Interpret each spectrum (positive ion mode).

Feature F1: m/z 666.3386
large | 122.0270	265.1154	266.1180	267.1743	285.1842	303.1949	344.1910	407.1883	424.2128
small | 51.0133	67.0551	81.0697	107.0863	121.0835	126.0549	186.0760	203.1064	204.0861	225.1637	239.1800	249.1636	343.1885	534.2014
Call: Low-mass fragments fit 126.0549 C6H8NO2+, 81.0697 C6H9+. It comes off at 571 s.

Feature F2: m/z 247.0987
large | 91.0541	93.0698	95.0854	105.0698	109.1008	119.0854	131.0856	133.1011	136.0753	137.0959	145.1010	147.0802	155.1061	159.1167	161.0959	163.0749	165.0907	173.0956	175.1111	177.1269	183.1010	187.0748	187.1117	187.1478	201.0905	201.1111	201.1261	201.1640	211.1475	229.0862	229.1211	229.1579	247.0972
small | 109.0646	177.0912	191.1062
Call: Candidate ion formulas, none certain: C11H19O4S+, score 0.53. The first would be C11H18O4S as [M+H]+. Under C11H19O4S+: main product ions: 201.1111 C10H17O4+, 183.1010 C10H15O3+, 177.0912 C11H13O2+, 165.0907 C10H13O2+, 163.0749 C10H11O2+, 161.0959 C11H13O+, 155.1061 C9H15O2+, 147.0802 C10H11O+, 145.1010 C11H13+, 137.0959 C9H13O+, 133.1011 C10H13+, 131.0856 C10H11+, 119.0854 C9H11+, 109.1008 C8H13+, 109.0646 C7H9O+, 105.0698 C8H9+, 95.0854 C7H11+, 93.0698 C7H9+, 91.0541 C7H7+. It comes off at 571 s.

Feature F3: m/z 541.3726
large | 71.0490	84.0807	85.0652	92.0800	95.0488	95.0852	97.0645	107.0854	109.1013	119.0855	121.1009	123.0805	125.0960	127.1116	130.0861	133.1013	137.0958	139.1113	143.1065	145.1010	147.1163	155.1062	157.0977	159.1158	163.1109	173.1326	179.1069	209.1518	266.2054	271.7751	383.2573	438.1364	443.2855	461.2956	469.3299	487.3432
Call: Low-mass fragments fit 173.1326 C13H17+, 155.1062 C9H15O2+, 147.1163 C11H15+, 145.1010 C11H13+, 143.1065 C8H15O2+, 139.1113 C9H15O+, 137.0958 C9H13O+, 133.1013 C10H13+, 130.0861 C6H12NO2+, 127.1116 C8H15O+, 125.0960 C8H13O+, 123.0805 C8H11O+, 121.1009 C9H13+, 119.0855 C9H11+, 109.1013 C8H13+, 107.0854 C8H11+, 97.0645 C6H9O+, 95.0852 C7H11+, 95.0488 C6H7O+, 85.0652 C5H9O+, 84.0807 C5H10N+, 71.0490 C4H7O+. It comes off at 572 s.

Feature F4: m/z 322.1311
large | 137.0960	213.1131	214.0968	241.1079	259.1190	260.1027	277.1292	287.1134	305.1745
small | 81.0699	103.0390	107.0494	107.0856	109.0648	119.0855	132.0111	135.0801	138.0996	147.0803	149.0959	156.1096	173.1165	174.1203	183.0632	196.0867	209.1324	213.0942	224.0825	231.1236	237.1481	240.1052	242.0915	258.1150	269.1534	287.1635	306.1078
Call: The ion is C13H24NO6S+. This scan alone may not settle the call. It comes off at 572 s.

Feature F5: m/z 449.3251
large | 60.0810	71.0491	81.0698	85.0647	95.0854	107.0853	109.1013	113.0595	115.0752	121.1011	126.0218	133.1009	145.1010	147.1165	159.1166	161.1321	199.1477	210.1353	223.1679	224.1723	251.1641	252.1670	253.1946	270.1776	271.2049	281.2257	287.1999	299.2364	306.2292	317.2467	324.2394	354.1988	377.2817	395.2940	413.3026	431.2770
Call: Tentative composition C27H45O5+. Estimated probability 0.59. It comes off at 573 s.
Candidates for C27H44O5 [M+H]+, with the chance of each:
  6% CC1C2C(CC3C4CCC5CC(O)CC(O)C5(C)C4CCC32C)OC12CCC(C)(O)CO2
  5% Asperagenin, CC1C2C(CC3C4CC(O)C5CC(O)CCC5(C)C4CCC32C)OC12CCC(C)(O)CO2
  4% Paniculogenin, CC1COC2(OC3CC4C5CC(O)C6CC(O)CCC6(C)C5CCC4(C)C3C2C)C(O)C1
  85% none of these
Assigned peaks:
  395.2940 = C27H39O2+ (loss of 3 H2O)
  317.2467 = C21H33O2+
  299.2364 = C21H31O+
  287.1999 = C19H27O2+
  271.2049 = C19H27O+
  251.1641 = C15H23O3+
  199.1477 = C15H19+
  161.1321 = C12H17+
  159.1166 = C12H15+
  147.1165 = C11H15+
  145.1010 = C11H13+
  133.1009 = C10H13+
  121.1011 = C9H13+
  115.0752 = C6H11O2+
  113.0595 = C6H9O2+
  109.1013 = C8H13+
  107.0853 = C8H11+
  95.0854 = C7H11+
  85.0647 = C5H9O+
  81.0698 = C6H9+
  71.0491 = C4H7O+

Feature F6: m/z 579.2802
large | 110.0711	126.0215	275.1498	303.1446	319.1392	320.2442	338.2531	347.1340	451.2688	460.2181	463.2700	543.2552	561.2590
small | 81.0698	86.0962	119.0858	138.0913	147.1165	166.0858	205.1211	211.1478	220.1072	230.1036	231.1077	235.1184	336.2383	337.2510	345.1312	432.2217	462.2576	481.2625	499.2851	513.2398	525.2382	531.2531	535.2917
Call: Low-mass fragments fit 138.0913 C8H12NO+, 119.0858 C9H11+, 110.0711 C5H8N3+, 86.0962 C5H12N+, 81.0698 C6H9+. It comes off at 574 s.

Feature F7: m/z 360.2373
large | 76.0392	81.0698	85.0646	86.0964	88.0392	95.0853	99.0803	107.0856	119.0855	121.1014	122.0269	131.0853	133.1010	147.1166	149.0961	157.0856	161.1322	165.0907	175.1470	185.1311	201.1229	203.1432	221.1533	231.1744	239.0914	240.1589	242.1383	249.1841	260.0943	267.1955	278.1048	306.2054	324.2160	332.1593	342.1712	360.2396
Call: Tentative composition C18H34NO6+. Estimated probability 0.59. It comes off at 575 s.
Assigned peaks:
  360.2396 = C18H34NO6+ (precursor)
  324.2160 = C18H30NO4+ (loss of 2 H2O)
  306.2054 = C18H28NO3+ (loss of 3 H2O)
  267.1955 = C16H27O3+ (loss of C2H7NO3)
  249.1841 = C16H25O2+
  242.1383 = C12H20NO4+
  240.1589 = C13H22NO3+
  231.1744 = C16H23O+
  175.1470 = C13H19+
  165.0907 = C10H13O2+
  161.1322 = C12H17+
  157.0856 = C8H13O3+
  149.0961 = C10H13O+
  147.1166 = C11H15+
  133.1010 = C10H13+
  131.0853 = C10H11+
  121.1014 = C9H13+
  119.0855 = C9H11+
  107.0856 = C8H11+
  99.0803 = C6H11O+
  95.0853 = C7H11+
  88.0392 = C3H6NO2+
  86.0964 = C5H12N+
  85.0646 = C5H9O+
  81.0698 = C6H9+
  76.0392 = C2H6NO2+

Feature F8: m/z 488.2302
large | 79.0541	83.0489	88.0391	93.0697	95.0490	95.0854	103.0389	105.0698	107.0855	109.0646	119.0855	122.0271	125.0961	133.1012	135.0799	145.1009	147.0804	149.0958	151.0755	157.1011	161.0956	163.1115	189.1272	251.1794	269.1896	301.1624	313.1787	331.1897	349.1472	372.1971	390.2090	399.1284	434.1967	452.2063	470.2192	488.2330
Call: Precursor loses H2O to 470.2192. Low-mass fragments fit 163.1115 C11H15O+, 157.1011 C12H13+, 151.0755 C9H11O2+, 149.0958 C10H13O+, 145.1009 C11H13+, 135.0799 C9H11O+, 133.1012 C10H13+, 125.0961 C8H13O+, 119.0855 C9H11+, 109.0646 C7H9O+, 107.0855 C8H11+, 105.0698 C8H9+, 103.0389 C4H7O3+, 95.0854 C7H11+, 95.0490 C6H7O+, 93.0697 C7H9+, 88.0391 C3H6NO2+, 83.0489 C5H7O+, 79.0541 C6H7+. It comes off at 576 s.

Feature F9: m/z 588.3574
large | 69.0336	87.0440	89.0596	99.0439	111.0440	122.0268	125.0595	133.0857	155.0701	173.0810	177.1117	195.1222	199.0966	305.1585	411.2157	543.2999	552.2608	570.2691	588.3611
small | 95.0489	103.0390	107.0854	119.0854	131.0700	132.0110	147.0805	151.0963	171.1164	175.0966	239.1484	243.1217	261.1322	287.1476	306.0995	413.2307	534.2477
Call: Ion C26H54NO13+, likely [M+NH4]+ of C26H50O13; structure open. Estimated probability 0.82. It comes off at 577 s.
Assigned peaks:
  588.3611 = C26H54NO13+ (precursor)
  543.2999 = C24H47O13+ (loss of C2H7N)
  305.1585 = C14H25O7+
  287.1476 = C14H23O6+
  261.1322 = C12H21O6+
  243.1217 = C12H19O5+
  239.1484 = C10H23O6+
  199.0966 = C10H15O4+
  195.1222 = C8H19O5+
  177.1117 = C8H17O4+
  175.0966 = C8H15O4+
  173.0810 = C8H13O4+
  171.1164 = C13H15+
  155.0701 = C8H11O3+
  151.0963 = C6H15O4+
  147.0805 = C10H11O+
  133.0857 = C6H13O3+
  131.0700 = C6H11O3+
  125.0595 = C7H9O2+
  119.0854 = C9H11+
  111.0440 = C6H7O2+
  107.0854 = C8H11+
  103.0390 = C4H7O3+
  99.0439 = C5H7O2+
  95.0489 = C6H7O+
  89.0596 = C4H9O2+
  87.0440 = C4H7O2+
  69.0336 = C4H5O+

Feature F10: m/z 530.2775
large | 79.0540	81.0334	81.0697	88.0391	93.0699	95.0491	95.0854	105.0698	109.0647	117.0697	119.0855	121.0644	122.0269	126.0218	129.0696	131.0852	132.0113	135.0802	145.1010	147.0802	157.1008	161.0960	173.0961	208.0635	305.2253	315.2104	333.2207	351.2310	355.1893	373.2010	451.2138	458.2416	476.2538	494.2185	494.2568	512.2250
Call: Tentative composition C26H44NO8S+. Estimated probability 0.80. It comes off at 577 s.
Candidates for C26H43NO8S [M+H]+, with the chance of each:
  10% CC(C=CC(=O)NCCS(=O)(=O)O)C1CCC2C3C(O)C(O)C4CC(O)CCC4(C)C3CC(O)C12C
  90% none of these
Assigned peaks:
  494.2568 = C26H40NO6S+ (loss of 2 H2O)
  451.2138 = C24H35O6S+ (loss of C2H9NO2)
  351.2310 = C24H31O2+
  333.2207 = C24H29O+
  315.2104 = C24H27+
  305.2253 = C23H29+
  208.0635 = C7H14NO4S+
  173.0961 = C12H13O+
  161.0960 = C11H13O+
  157.1008 = C12H13+
  147.0802 = C10H11O+
  145.1010 = C11H13+
  135.0802 = C9H11O+
  132.0113 = C4H6NO2S+
  131.0852 = C10H11+
  129.0696 = C10H9+
  126.0218 = C2H8NO3S+
  122.0269 = C3H8NO2S+
  121.0644 = C8H9O+
  119.0855 = C9H11+
  117.0697 = C9H9+
  109.0647 = C7H9O+
  105.0698 = C8H9+
  95.0854 = C7H11+
  95.0491 = C6H7O+
  93.0699 = C7H9+
  88.0391 = C3H6NO2+
  81.0697 = C6H9+
  81.0334 = C5H5O+
  79.0540 = C6H7+

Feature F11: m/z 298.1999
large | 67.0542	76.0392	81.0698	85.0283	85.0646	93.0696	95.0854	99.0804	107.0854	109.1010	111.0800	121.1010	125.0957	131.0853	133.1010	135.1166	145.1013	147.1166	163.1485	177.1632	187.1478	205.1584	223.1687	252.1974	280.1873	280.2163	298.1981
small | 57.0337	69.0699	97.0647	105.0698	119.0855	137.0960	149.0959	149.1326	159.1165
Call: A weak lead: FA 14:2;O amide of glycine, C16H27NO4, [M+H]+. Estimated probability 0.53. It comes off at 579 s.
Assigned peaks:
  298.1981 = C16H28NO4+ (precursor)
  223.1687 = C14H23O2+ (loss of C2H5NO2)
  205.1584 = C14H21O+ (loss of C2H7NO3)
  187.1478 = C14H19+
  177.1632 = C13H21+
  163.1485 = C12H19+
  159.1165 = C12H15+
  149.1326 = C11H17+
  149.0959 = C10H13O+
  147.1166 = C11H15+
  145.1013 = C11H13+
  137.0960 = C9H13O+
  135.1166 = C10H15+
  133.1010 = C10H13+
  131.0853 = C10H11+
  125.0957 = C8H13O+
  121.1010 = C9H13+
  119.0855 = C9H11+
  111.0800 = C7H11O+
  109.1010 = C8H13+
  107.0854 = C8H11+
  105.0698 = C8H9+
  99.0804 = C6H11O+
  97.0647 = C6H9O+
  95.0854 = C7H11+
  93.0696 = C7H9+
  85.0646 = C5H9O+
  85.0283 = C4H5O2+
  81.0698 = C6H9+
  76.0392 = C2H6NO2+
  69.0699 = C5H9+
  67.0542 = C5H7+
  57.0337 = C3H5O+

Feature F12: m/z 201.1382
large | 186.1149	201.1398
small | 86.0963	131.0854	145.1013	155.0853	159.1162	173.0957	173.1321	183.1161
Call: Ion C13H17N2+, likely [M+H]+ of C13H16N2; structure open. Estimated probability 0.76. It comes off at 580 s.
Assigned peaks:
  201.1398 = C13H17N2+ (precursor)
  186.1149 = C12H14N2+•
  159.1162 = C12H15+ (loss of CH2N2)
  145.1013 = C11H13+ (loss of C2H4N2)

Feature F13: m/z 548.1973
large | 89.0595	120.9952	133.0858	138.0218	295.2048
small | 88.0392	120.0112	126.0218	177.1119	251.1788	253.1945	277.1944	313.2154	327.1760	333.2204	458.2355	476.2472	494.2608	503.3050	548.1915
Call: Low-mass fragments fit 133.0858 C6H13O3+, 89.0595 C4H9O2+, 88.0392 C3H6NO2+. It comes off at 580 s.

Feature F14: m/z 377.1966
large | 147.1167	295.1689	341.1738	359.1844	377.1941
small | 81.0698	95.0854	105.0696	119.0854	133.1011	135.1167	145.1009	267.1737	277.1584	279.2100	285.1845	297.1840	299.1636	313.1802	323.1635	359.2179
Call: Ion C21H29O6+, likely [M+H]+ of C21H28O6; structure open. This scan alone may not settle the call. Estimated probability 0.80. It comes off at 580 s.
Candidates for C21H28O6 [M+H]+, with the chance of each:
  19% CC12OC=C3CCC4C(C(=O)OC(CO1)C32)C(O)C=C1CC(O)CCC14C
  10% CC12CCC(O)CC1=CCC1C(=O)OC3COC4(C)OC=C(CCC12)C34O
  10% CC12CC(O)C(=O)C=C1CCC1C2C2CC3(C(O)O2)C(C(=O)CO)CCC13
  7% CC12CCC3C(CCC4=CC(=O)CC(O)(O)C43C)C1CCC2C(=O)C(=O)O
  54% none of these
Assigned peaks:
  377.1941 = C21H29O6+ (precursor)
  359.1844 = C21H27O5+ (loss of H2O)
  341.1738 = C21H25O4+ (loss of 2 H2O)
  323.1635 = C21H23O3+ (loss of 3 H2O)
  313.1802 = C20H25O3+ (loss of CH2O2 + H2O)
  299.1636 = C19H23O3+ (loss of C2H6O3)
  295.1689 = C20H23O2+ (loss of CH6O4)
  285.1845 = C19H25O2+ (loss of C2H4O4)
  267.1737 = C19H23O+
  147.1167 = C11H15+
  135.1167 = C10H15+
  119.0854 = C9H11+
  105.0696 = C8H9+
  81.0698 = C6H9+

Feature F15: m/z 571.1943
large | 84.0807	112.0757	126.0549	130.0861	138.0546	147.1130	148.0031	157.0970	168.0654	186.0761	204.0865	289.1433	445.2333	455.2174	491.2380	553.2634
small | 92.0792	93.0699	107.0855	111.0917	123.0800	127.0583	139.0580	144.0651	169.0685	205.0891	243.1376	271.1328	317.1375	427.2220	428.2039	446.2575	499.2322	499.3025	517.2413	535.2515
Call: Precursor loses SO3 to 491.2380. Low-mass fragments fit 168.0654 C8H10NO3+, 157.0970 C7H13N2O2+, 147.1130 C6H15N2O2+, 144.0651 C6H10NO3+, 138.0546 C7H8NO2+, 130.0861 C6H12NO2+, 126.0549 C6H8NO2+, 123.0800 C8H11O+, 112.0757 C6H10NO+, 111.0917 C6H11N2+, 107.0855 C8H11+, 93.0699 C7H9+, 84.0807 C5H10N+. It comes off at 581 s.

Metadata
Source: Homo sapiens
Run details: material: meconium; method: LC-MS/MS positive, data-dependent MS2 setting IE2
Study: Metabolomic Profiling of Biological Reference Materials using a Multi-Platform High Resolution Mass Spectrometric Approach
Keywords: Metabolomics, Biofluid
